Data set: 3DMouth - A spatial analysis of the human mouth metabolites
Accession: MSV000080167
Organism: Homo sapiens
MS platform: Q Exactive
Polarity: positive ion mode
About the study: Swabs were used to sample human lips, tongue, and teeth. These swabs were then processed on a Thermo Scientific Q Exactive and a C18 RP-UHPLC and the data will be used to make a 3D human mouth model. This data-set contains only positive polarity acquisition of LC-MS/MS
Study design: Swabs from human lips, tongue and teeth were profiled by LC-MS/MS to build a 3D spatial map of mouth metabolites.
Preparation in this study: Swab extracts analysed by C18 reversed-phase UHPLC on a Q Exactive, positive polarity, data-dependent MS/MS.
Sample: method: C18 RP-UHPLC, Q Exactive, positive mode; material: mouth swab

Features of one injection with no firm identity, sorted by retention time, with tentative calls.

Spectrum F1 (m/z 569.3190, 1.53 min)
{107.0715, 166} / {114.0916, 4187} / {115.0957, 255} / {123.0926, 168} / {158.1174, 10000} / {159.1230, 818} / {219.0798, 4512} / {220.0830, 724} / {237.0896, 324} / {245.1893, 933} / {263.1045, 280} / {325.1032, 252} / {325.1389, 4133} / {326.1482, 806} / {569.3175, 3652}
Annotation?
Tentative composition C27H45N4O9+.
Peaks:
- m/z 114.0916 C6H12NO+
- m/z 158.1174 C8H16NO2+
- m/z 569.3175 precursor

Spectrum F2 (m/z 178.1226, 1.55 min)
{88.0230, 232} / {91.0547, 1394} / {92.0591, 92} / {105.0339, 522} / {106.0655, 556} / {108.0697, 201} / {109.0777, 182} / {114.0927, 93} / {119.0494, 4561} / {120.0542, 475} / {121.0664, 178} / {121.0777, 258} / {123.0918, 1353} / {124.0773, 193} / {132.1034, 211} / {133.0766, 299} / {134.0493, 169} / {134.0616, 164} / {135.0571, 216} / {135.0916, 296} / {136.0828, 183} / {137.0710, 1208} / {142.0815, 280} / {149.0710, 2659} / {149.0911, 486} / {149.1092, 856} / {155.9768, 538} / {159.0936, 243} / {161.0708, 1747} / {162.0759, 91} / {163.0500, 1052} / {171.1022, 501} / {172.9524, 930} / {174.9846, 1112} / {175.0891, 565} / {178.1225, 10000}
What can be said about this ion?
Ion formula C11H16NO+; adduct and structure open.

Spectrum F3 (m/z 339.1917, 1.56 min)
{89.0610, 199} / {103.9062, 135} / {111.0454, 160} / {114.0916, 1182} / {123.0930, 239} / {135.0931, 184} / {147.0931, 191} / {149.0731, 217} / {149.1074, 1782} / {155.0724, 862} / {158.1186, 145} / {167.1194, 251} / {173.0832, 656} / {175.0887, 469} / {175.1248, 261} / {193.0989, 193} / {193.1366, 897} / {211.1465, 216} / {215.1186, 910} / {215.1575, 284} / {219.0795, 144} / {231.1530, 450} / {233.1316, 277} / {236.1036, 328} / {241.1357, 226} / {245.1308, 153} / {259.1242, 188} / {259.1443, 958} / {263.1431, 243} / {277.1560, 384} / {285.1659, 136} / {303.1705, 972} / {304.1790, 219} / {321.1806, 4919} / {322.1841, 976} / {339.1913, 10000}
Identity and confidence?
Ion C17H27N2O5+, likely [M+H]+ of C17H26N2O5; structure open. A better scan would help confirm this.
Peaks:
- m/z 114.0916 C6H12NO+
- m/z 123.0930 C7H11N2+
- m/z 149.1074 C9H13N2+ (loss of C8H14O5)
- m/z 167.1194 C9H15N2O+ (loss of C8H12O4)
- m/z 175.1248 C11H15N2+ (loss of C6H12O5)
- m/z 241.1357 C15H17N2O+ (loss of C2H10O4)
- m/z 259.1443 C15H19N2O2+ (loss of C2H8O3)
- m/z 277.1560 C15H21N2O3+ (loss of C2H6O2)
- m/z 303.1705 C17H23N2O3+ (loss of 2 H2O)
- m/z 321.1806 C17H25N2O4+ (loss of H2O)
- m/z 339.1913 precursor

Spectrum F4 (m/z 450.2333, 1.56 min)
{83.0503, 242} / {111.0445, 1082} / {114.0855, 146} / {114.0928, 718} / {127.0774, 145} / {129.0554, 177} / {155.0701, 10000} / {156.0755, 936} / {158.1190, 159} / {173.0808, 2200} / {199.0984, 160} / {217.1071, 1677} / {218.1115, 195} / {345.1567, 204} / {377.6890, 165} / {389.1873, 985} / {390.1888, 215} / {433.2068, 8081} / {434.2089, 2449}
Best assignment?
[M+NH4]+ of C20H32O10, probably 1,4,7,14,17,20-hexaoxacyclohexacosane-8,13,21,26-tetrone, O=C1CCCCC(=O)OCCOCCOC(=O)CCCCC(=O)OCCOCCO1.
Peaks:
- m/z 111.0445 C6H7O2+
- m/z 217.1071 C10H17O5+
- m/z 433.2068 C20H33O10+ (loss of NH3)
Candidates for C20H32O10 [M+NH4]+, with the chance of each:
- 1,4,7,14,17,20-hexaoxacyclohexacosane-8,13,21,26-tetrone, O=C1CCCCC(=O)OCCOCCOC(=O)CCCCC(=O)OCCOCCO1, p=0.74
- not listed, p=0.26

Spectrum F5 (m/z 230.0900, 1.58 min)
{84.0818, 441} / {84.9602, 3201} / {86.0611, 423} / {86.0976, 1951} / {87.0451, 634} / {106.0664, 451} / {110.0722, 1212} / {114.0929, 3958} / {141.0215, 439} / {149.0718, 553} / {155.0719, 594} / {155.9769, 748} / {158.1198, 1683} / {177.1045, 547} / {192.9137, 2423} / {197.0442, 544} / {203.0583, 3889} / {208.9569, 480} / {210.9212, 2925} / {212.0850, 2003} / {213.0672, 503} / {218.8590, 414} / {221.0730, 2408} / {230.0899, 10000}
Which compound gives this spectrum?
Ion formula C10H13N3NaO2+; adduct and structure open. Another ion of the same compound would help confirm this.

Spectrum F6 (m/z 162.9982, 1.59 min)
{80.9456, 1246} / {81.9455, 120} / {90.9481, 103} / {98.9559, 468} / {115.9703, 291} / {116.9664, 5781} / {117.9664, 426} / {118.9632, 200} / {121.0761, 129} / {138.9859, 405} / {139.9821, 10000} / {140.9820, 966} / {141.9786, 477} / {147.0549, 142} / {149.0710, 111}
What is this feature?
Likely inorganic or metal-containing ion.

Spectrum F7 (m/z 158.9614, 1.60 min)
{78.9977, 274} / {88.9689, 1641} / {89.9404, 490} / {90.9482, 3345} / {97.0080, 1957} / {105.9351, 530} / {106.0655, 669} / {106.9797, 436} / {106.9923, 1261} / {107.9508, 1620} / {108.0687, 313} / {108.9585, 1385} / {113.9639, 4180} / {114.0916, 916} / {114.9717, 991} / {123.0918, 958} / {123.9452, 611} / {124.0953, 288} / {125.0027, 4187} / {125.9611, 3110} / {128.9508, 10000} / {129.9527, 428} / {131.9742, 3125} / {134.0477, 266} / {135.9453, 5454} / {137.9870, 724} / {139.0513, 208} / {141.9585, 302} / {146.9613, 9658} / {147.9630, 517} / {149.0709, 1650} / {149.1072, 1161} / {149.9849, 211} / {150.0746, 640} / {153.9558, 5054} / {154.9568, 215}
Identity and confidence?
Likely inorganic or metal-containing ion.

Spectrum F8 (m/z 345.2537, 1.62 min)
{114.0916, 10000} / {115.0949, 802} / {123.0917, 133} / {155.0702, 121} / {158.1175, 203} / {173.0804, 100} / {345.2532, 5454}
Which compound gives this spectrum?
Tentative composition C21H33N2O2+.
Peaks:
- m/z 114.0916 C6H12NO+
- m/z 345.2532 precursor

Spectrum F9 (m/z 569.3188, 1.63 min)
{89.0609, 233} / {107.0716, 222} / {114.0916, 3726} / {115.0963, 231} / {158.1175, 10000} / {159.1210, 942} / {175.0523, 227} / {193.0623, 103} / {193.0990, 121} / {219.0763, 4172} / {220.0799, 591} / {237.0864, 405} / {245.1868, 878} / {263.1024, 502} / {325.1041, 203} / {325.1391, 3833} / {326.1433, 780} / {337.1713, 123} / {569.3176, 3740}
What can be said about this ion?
Tentative composition C27H45N4O9+.
Peaks:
- m/z 114.0916 C6H12NO+
- m/z 158.1175 C8H16NO2+
- m/z 219.0763 C11H11N2O3+
- m/z 237.0864 C11H13N2O4+
- m/z 245.1868 C12H25N2O3+
- m/z 263.1024 C13H15N2O4+
- m/z 325.1391 C15H21N2O6+
- m/z 569.3176 precursor

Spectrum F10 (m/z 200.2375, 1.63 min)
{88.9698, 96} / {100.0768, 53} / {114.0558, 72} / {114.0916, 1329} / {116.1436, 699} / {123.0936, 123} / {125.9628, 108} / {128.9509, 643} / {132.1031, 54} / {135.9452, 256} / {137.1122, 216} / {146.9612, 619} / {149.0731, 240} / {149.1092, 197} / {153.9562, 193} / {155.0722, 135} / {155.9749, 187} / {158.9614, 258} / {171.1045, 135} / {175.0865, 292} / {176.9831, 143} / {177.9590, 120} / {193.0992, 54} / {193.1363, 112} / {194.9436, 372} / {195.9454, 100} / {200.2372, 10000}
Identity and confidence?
Tentative composition C13H30N+.

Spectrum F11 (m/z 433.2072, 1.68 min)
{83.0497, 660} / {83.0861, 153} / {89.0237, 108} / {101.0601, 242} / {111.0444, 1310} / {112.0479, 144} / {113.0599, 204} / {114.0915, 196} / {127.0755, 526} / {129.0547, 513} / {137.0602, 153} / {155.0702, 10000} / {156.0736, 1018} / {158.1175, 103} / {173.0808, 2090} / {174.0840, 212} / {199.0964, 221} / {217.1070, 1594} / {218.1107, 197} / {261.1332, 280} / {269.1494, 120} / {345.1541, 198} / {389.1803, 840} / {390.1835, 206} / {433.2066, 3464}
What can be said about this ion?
[M+H]+ of C20H32O10; best candidate, uncertain: 1,4,7,14,17,20-hexaoxacyclohexacosane-8,13,21,26-tetrone, O=C1CCCCC(=O)OCCOCCOC(=O)CCCCC(=O)OCCOCCO1. Class: Carboxylic acids and derivatives.
Peaks:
- m/z 83.0497 C5H7O+
- m/z 111.0444 C6H7O2+
- m/z 127.0755 C7H11O2+
- m/z 129.0547 C6H9O3+
- m/z 217.1070 C10H17O5+
- m/z 389.1803 C18H29O9+ (loss of C2H4O)
- m/z 433.2066 precursor
Candidates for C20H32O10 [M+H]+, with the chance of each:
- 1,4,7,14,17,20-hexaoxacyclohexacosane-8,13,21,26-tetrone, O=C1CCCCC(=O)OCCOCCOC(=O)CCCCC(=O)OCCOCCO1, p=0.67
- not listed, p=0.33

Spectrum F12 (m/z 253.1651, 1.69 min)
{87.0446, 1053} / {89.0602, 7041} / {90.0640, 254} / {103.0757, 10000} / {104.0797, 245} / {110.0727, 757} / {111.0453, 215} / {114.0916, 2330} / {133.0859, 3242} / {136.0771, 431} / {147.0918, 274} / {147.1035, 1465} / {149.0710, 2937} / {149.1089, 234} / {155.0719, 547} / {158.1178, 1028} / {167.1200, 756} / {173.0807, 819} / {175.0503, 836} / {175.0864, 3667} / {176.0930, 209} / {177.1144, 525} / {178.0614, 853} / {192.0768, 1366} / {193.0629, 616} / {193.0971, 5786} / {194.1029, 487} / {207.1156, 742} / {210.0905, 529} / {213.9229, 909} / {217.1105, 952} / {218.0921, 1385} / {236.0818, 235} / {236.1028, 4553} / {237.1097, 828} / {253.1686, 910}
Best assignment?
Ion C11H25O6+, likely [M+H]+ of C11H24O6; structure open. Much of the strong signal is not assigned to this ion.

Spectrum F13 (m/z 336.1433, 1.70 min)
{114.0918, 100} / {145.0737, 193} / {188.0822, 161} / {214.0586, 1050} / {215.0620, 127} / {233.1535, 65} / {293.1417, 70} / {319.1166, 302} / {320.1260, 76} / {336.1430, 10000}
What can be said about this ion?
Ion C16H19N5NaO2+, likely [M+Na]+ of C16H19N5O2; structure open.
Peaks:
- m/z 114.0918 C6H12NO+
- m/z 188.0822 C10H10N3O+ (loss of C6H9N2NaO)
- m/z 214.0586 C9H9N3NaO2+ (loss of C7H10N2)
- m/z 319.1166 C16H16N4NaO2+ (loss of NH3)
- m/z 336.1430 precursor

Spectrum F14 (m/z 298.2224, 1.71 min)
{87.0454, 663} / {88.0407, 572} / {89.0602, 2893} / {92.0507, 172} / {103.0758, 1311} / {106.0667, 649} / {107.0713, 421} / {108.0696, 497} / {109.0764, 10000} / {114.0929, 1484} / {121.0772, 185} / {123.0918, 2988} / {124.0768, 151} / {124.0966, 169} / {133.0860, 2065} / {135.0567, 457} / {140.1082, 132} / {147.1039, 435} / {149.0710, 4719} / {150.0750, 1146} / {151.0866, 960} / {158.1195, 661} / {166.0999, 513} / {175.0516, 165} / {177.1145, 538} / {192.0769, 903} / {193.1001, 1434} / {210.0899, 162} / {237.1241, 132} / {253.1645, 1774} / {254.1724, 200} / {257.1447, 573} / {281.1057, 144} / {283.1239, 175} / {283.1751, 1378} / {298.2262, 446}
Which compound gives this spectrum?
Tentative composition C13H32NO6+. A better scan would help confirm this. Much of the strong signal is not assigned to this ion.

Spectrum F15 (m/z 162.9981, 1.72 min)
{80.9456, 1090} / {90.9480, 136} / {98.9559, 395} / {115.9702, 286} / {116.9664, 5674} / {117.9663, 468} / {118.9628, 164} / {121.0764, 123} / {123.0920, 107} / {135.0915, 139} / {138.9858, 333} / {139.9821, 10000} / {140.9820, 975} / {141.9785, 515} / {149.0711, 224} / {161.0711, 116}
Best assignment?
Likely inorganic or metal-containing ion.

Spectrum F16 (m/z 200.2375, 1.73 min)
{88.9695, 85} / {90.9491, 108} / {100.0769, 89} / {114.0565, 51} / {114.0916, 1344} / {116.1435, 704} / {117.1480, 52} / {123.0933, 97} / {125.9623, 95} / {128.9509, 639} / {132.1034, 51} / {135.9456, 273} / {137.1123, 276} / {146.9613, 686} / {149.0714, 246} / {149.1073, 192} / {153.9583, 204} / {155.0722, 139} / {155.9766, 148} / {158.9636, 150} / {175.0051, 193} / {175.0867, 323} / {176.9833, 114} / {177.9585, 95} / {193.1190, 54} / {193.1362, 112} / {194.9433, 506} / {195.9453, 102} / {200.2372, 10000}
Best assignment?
Tentative composition C13H30N+.
